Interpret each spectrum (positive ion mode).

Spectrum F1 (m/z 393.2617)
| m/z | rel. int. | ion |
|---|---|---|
| 81.070 | 7 | C6H9+ |
| 95.087 | 11 |  |
| 98.976 | 11 |  |
| 135.114 | 10 |  |
| 333.241 | 15 | C19H34NaO3+ |
| 357.213 | 4 |  |
| 393.261 | 100 | C21H38NaO5+ (precursor) |
-> Ion formula probably C21H38NaO5+. RT 496 s.
Candidates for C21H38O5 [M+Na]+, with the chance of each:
1,4r-diacetoxy-2r-hydroxy-n-heptadeca-16-ene, C=CCCCCCCCCCCCC(CC(O)COC(C)=O)OC(C)=O 0.17
1,2r-diacetoxy-4r-hydroxy-n-heptadeca-16-ene, C=CCCCCCCCCCCCC(O)CC(COC(C)=O)OC(C)=O 0.05
CCCCCCCCCCCCCCC1C(=O)OC(CO)C1OC(C)=O 0.04
not listed 0.74

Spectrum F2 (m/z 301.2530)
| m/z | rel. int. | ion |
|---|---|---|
| 67.056 | 16 |  |
| 79.056 | 21 |  |
| 81.034 | 17 | C5H5O+ |
| 81.071 | 15 | C6H9+ |
| 91.055 | 15 | C7H7+ |
| 93.070 | 14 | C7H9+ |
| 95.050 | 100 | C6H7O+ |
| 95.087 | 17 | C7H11+ |
| 105.071 | 16 | C8H9+ |
| 107.049 | 21 | C7H7O+ |
-> Ion formula probably C21H33O+. Another ion of the same compound would help confirm this. RT 505 s.

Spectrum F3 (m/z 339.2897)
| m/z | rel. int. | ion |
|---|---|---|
| 67.057 | 22 |  |
| 79.054 | 16 | C6H7+ |
| 81.071 | 59 |  |
| 83.086 | 25 | C6H11+ |
| 93.070 | 27 | C7H9+ |
| 95.086 | 100 | C7H11+ |
| 109.101 | 64 | C8H13+ |
| 121.103 | 58 |  |
| 123.117 | 23 | C9H15+ |
| 135.116 | 35 |  |
-> Likely formula C21H40O4 ([M+H-H2O]+, ion C21H39O3+). Class: Glycerolipids. RT 506 s.

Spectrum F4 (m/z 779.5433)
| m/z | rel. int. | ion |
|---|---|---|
| 401.266 | 100 | C23H38NaO4+ |
| 402.270 | 23 |  |
| 405.297 | 10 | C23H42NaO4+ |
-> Ion formula probably C46H76NaO8+. Another ion of the same compound would help confirm this. RT 509 s.

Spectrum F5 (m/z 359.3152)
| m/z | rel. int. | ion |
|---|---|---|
| 67.056 | 10 |  |
| 81.071 | 64 | C6H9+ |
| 83.087 | 15 |  |
| 95.087 | 100 | C7H11+ |
| 97.102 | 13 | C7H13+ |
| 109.102 | 70 | C8H13+ |
| 111.118 | 8 | C8H15+ |
| 123.118 | 26 | C9H15+ |
| 137.133 | 13 | C10H17+ |
| 281.284 | 16 | C19H37O+ |
-> Ion formula probably C21H43O4+. This scan alone may not settle the call. RT 532 s.

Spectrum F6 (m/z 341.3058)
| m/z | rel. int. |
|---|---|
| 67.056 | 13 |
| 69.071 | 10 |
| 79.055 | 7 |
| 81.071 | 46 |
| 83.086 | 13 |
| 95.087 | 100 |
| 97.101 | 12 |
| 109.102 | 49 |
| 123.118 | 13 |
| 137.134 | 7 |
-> Ion formula probably C21H41O3+. Another ion of the same compound would help confirm this. RT 533 s.

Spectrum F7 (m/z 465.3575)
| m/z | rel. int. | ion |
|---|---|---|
| 80.950 | 5 |  |
| 137.060 | 7 | C8H9O2+ |
| 139.039 | 77 | C7H7O3+ |
| 151.039 | 10 | C8H7O3+ |
| 153.055 | 17 | C8H9O3+ |
| 155.035 | 7 | C7H7O4+ |
| 181.050 | 100 | C9H9O4+ |
| 182.055 | 12 |  |
| 401.341 | 5 |  |
| 419.349 | 8 |  |
-> Likely formula C28H48O5 ([M+H]+, ion C28H49O5+). RT 555 s.

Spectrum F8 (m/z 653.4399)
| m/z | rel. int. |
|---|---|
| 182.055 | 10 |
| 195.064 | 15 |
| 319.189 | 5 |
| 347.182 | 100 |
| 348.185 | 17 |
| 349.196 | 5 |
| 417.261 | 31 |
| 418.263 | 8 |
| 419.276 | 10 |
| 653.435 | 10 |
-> Ion formula probably C38H62NaO7+. Another ion of the same compound would help confirm this. RT 587 s.

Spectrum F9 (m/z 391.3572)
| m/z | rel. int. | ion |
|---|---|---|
| 125.060 | 100 | C7H9O2+ |
| 139.076 | 46 | C8H11O2+ |
| 153.092 | 31 | C9H13O2+ |
| 167.108 | 17 |  |
| 181.124 | 19 |  |
| 195.140 | 18 |  |
| 209.155 | 14 | C13H21O2+ |
| 223.168 | 11 |  |
| 237.185 | 10 | C15H25O2+ |
| 391.358 | 88 | C26H47O2+ (precursor) |
-> Ion formula probably C26H47O2+. RT 633 s.

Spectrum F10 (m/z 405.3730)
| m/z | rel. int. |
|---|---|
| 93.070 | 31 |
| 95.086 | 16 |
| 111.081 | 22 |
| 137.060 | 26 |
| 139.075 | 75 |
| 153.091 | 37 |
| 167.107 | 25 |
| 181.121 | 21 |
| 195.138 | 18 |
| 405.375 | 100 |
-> Low-mass fragments fit 167.107 C10H15O2+, 137.060 C8H9O2+, 95.086 C7H11+, 93.070 C7H9+. No confident formula. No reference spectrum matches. RT 647 s.

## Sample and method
Source given for the study: food metagenome
MS platform: maXis
Preparation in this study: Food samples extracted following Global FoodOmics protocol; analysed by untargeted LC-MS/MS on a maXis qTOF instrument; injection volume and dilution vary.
Study design: A large collection of diverse food and beverage samples analysed by untargeted LC-MS/MS under the Global FoodOmics protocol. The data are used to build a food chemical inventory and molecular family trees (Qemistree). There is no experimental intervention.
This injection: method: dilution 1x; material: organic avocado from mexico, peel of avocado, from whole foods la jolla
Study: GFOP - subsets - Qemistree
Repository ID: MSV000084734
